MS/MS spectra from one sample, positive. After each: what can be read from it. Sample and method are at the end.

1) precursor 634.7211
strong (>30%): 634.7222 [C44H92N+ (precursor)]
medium (5-30%): 57.0707 [C4H9+] 71.0862 [C5H11+] 312.3631 [C21H46N+] 340.3932
weak (<5%): 67.0550 69.0706 [C5H9+] 81.0704 83.0862 [C6H11+] 85.1018 [C6H13+] 195.0366 284.2977 284.3320 [C19H42N+] 300.3260 312.3255 324.3630 [C22H46N+] 336.2471 340.3555
Likely formula C44H92N ([M]+, ion C44H92N+). Class: Organonitrogen compounds. Estimated probability 0.74. RT 1098 s.

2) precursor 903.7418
strong (>30%): 903.7401 [C57H100NaO6+ (precursor)]
medium (5-30%): 67.0550 [C5H7+] 69.0706 [C5H9+] 81.0704 [C6H9+] 83.0861 [C6H11+] 93.0703 [C7H9+] 95.0859 [C7H11+] 109.1014 [C8H13+] 601.5162 602.5170 603.5215 604.5297 623.5004
weak (<5%): 68.0583 79.0549 [C6H7+] 82.0738 91.0548 [C7H7+] 92.0191 96.0894 97.1015 [C7H13+] 100.1125 105.0701 [C8H9+] 107.0860 [C8H11+] 119.0855 [C9H11+] 121.1011 [C9H13+] 123.1169 [C9H15+] 133.1013 [C10H13+] 135.1168 [C10H15+] 149.1333 [C11H17+] 263.2375 [C18H31O+] 265.2524 599.5013 [C37H68NaO4+] 600.5061 605.5307 621.4850 [C39H66NaO4+] 885.7744
Likely formula C57H100O6 ([M+Na]+, ion C57H100NaO6+). Class: Glycerolipids. Estimated probability 0.89. RT 1098 s.

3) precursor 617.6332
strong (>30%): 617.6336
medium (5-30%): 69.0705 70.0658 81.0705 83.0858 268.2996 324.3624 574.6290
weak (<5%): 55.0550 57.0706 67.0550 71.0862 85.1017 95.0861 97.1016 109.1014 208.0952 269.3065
Losses from the precursor: HNCO to 574.6290. Small ions: 109.1014 C8H13+, 97.1016 C7H13+, 95.0861 C7H11+, 85.1017 C6H13+, 83.0858 C6H11+, 81.0705 C6H9+, 71.0862 C5H11+, 70.0658 C4H8N+, 69.0705 C5H9+, 67.0550 C5H7+, 57.0706 C4H9+, 55.0550 C4H7+. Formula: undetermined. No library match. RT 1102 s.

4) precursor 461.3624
strong (>30%): 57.0707 [C4H9+] 71.0862 [C5H11+] 85.1017 [C6H13+] 149.0231 [C8H5O3+]
medium (5-30%): 92.0190 92.0250 99.1172 [C7H15+]
weak (<5%): 195.0358
[M+H]+ of C29H48O4; a weak lead is CC(C)CCCCCCCCOC(=O)c1ccccc1C(=O)OCCCCCCCC(C)C or something close to it. Class: Benzene and substituted derivatives. Estimated probability 0.51. RT 1105 s.
Ranked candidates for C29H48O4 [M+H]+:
CC(C)CCCCCCCCOC(=O)c1ccccc1C(=O)OCCCCCCCC(C)C 16%
1-O-decyl 2-O-undecyl benzene-1,2-dicarboxylate, CCCCCCCCCCCOC(=O)c1ccccc1C(=O)OCCCCCCCCCC 8%
CC(C)CCCCCCCCCCOC(=O)c1ccccc1C(=O)OCCCCCC(C)C 5%
1-O-decyl 2-O-(9-methyldecyl) benzene-1,2-dicarboxylate, CCCCCCCCCCOC(=O)c1ccccc1C(=O)OCCCCCCCCC(C)C 4%
2-O-(8-methylnonyl) 1-O-undecyl benzene-1,2-dicarboxylate, CCCCCCCCCCCOC(=O)c1ccccc1C(=O)OCCCCCCCC(C)C 3%
something else 64%

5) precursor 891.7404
strong (>30%): 891.7391 [C56H100NaO6+ (precursor)]
medium (5-30%): 67.0550 [C5H7+] 69.0706 [C5H9+] 81.0705 [C6H9+] 83.0861 [C6H11+] 93.0704 [C7H9+] 95.0859 [C7H11+] 97.1017 [C7H13+] 100.1124 109.1015 [C8H13+] 264.2680 589.5186 [C36H70NaO4+]
weak (<5%): 71.0861 [C5H11+] 79.0549 [C6H7+] 82.0657 85.0653 [C5H9O+] 85.1017 [C6H13+] 96.0893 99.0769 99.0841 101.1159 107.0859 [C8H11+] 121.1015 [C9H13+] 123.1167 [C9H15+] 135.1169 [C10H15+] 149.1324 [C11H17+] 575.5036 587.5043 590.5186 591.5308 592.5305 599.5038 609.4841 611.5023 [C38H68NaO4+] 621.4846 623.4935
Ion formula probably C56H100NaO6+. Estimated probability 0.77. RT 1105 s.

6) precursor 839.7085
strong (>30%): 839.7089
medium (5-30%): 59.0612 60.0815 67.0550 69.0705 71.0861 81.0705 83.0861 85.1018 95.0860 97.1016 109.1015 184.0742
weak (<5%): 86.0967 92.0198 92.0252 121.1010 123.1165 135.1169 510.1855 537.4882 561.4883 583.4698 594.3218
Small ions: 135.1169 C10H15+, 121.1010 C9H13+, 109.1015 C8H13+, 97.1016 C7H13+, 95.0860 C7H11+, 86.0967 C5H12N+, 85.1018 C6H13+, 83.0861 C6H11+, 81.0705 C6H9+, 71.0861 C5H11+, 69.0705 C5H9+, 67.0550 C5H7+, 60.0815 C3H10N+. Formula: undetermined. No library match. RT 1106 s.

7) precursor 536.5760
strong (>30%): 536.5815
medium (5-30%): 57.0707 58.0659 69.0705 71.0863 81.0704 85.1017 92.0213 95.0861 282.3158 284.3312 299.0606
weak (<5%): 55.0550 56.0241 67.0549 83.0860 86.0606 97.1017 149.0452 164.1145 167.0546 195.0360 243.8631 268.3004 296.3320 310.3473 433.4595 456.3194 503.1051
Small ions: 149.0452 C5H9O5+, 97.1017 C7H13+, 95.0861 C7H11+, 86.0606 C4H8NO+, 85.1017 C6H13+, 83.0860 C6H11+, 81.0704 C6H9+, 71.0863 C5H11+, 69.0705 C5H9+, 67.0549 C5H7+, 58.0659 C3H8N+. Formula: undetermined. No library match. RT 1106 s.

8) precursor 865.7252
strong (>30%): 865.7247 [C54H98NaO6+ (precursor)]
medium (5-30%): 67.0550 [C5H7+] 69.0706 [C5H9+] 81.0705 [C6H9+] 83.0861 [C6H11+] 95.0860 [C7H11+] 100.1125 109.1016 [C8H13+]
weak (<5%): 60.0816 71.0863 [C5H11+] 79.0549 [C6H7+] 82.0739 85.1017 [C6H13+] 92.0204 93.0705 [C7H9+] 96.0896 97.1018 [C7H13+] 107.0861 [C8H11+] 111.1172 [C8H15+] 121.1013 [C9H13+] 123.1169 [C9H15+] 135.1173 [C10H15+] 137.1328 [C10H17+] 149.1333 [C11H17+] 263.2371 [C18H31O+] 264.2695 561.4880 563.5024 [C34H68NaO4+] 564.5048 575.5044 583.4677 585.4880 587.5035 597.4875 609.4868 [C38H66NaO4+] 623.5065
Likely formula C54H98O6 ([M+Na]+, ion C54H98NaO6+). Class: Glycerolipids. Estimated probability 0.91. RT 1107 s.

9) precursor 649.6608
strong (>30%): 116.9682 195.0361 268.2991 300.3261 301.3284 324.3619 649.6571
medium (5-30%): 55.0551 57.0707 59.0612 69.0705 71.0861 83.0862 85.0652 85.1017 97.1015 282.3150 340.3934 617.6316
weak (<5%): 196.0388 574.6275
Small ions: 97.1015 C7H13+, 85.1017 C6H13+, 85.0652 C5H9O+, 83.0862 C6H11+, 71.0861 C5H11+, 69.0705 C5H9+. Formula: undetermined. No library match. RT 1110 s.

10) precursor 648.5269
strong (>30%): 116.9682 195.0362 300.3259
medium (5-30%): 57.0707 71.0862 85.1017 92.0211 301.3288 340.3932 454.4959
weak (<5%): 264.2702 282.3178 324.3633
Small ions: 85.1017 C6H13+, 71.0862 C5H11+. Formula: undetermined. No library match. RT 1111 s.

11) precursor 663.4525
strong (>30%): 195.0362 327.0780 [C18H16O4P+] 383.1400 439.2032 [C26H32O4P+] 495.2654 607.3911 [C38H56O4P+ loss of C4H8] 663.4518 [C42H64O4P+ (precursor)]
medium (5-30%): 57.0708 [C4H9+] 71.0862 [C5H11+] 92.0216 116.9684 251.0469 [C12H12O4P+] 369.3493 496.2697 551.3275
weak (<5%): 85.1016 [C6H13+] 147.1165 [C11H15+] 217.0181
The ion is C42H64O4P+. Class: Organic phosphoric acids and derivatives. Estimated probability 1.00. RT 1111 s.

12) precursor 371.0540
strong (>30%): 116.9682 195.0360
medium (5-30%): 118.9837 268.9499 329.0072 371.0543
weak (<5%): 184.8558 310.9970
Reads as metal adduct ion. Estimated probability 0.78. RT 1111 s.

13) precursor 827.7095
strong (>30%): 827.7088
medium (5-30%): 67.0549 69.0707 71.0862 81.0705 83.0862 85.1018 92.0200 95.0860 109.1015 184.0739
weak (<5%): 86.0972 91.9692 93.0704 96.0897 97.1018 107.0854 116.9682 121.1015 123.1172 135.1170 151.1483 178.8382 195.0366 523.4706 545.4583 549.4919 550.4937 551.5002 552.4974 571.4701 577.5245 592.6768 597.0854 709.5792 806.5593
Small ions: 151.1483 C11H19+, 135.1170 C10H15+, 123.1172 C9H15+, 121.1015 C9H13+, 109.1015 C8H13+, 107.0854 C8H11+, 97.1018 C7H13+, 95.0860 C7H11+, 93.0704 C7H9+, 86.0972 C5H12N+, 85.1018 C6H13+, 83.0862 C6H11+, 81.0705 C6H9+, 71.0862 C5H11+, 67.0549 C5H7+. Formula: undetermined. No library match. RT 1112 s.

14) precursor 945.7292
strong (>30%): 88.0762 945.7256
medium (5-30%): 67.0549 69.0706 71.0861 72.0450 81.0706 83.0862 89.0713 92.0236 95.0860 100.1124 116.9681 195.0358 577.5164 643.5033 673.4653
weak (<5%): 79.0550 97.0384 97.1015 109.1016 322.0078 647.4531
Small ions: 109.1016 C8H13+, 100.1124 C6H14N+, 95.0860 C7H11+, 89.0713 C3H9N2O+, 88.0762 C4H10NO+, 83.0862 C6H11+, 81.0706 C6H9+, 72.0450 C3H6NO+, 71.0861 C5H11+, 69.0706 C5H9+, 67.0549 C5H7+. Formula: undetermined. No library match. RT 1112 s.

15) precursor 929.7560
strong (>30%): 929.7559 [C59H102NaO6+ (precursor)]
medium (5-30%): 67.0550 [C5H7+] 69.0707 [C5H9+] 79.0549 [C6H7+] 81.0705 [C6H9+] 83.0861 [C6H11+] 91.0546 [C7H7+] 93.0704 [C7H9+] 95.0860 [C7H11+] 100.1125 109.1015 [C8H13+] 603.5307
weak (<5%): 71.0863 [C5H11+] 73.0769 74.0971 82.0739 85.1018 [C6H13+] 92.0236 96.0894 97.1019 [C7H13+] 105.0706 [C8H9+] 107.0860 [C8H11+] 119.0856 [C9H11+] 121.1014 [C9H13+] 133.1017 [C10H13+] 135.1171 [C10H15+] 264.2694 341.3053 [C21H41O3+] 604.5408 625.5146 628.5379 629.5448 630.5428 631.5552 645.4845 649.5167 [C41H70NaO4+]
The ion is C59H102NaO6+. Class: Glycerolipids. Estimated probability 0.92. RT 1113 s.

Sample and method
Sample origin: Homo sapiens
Acquired on: Q-Exactive MS
Study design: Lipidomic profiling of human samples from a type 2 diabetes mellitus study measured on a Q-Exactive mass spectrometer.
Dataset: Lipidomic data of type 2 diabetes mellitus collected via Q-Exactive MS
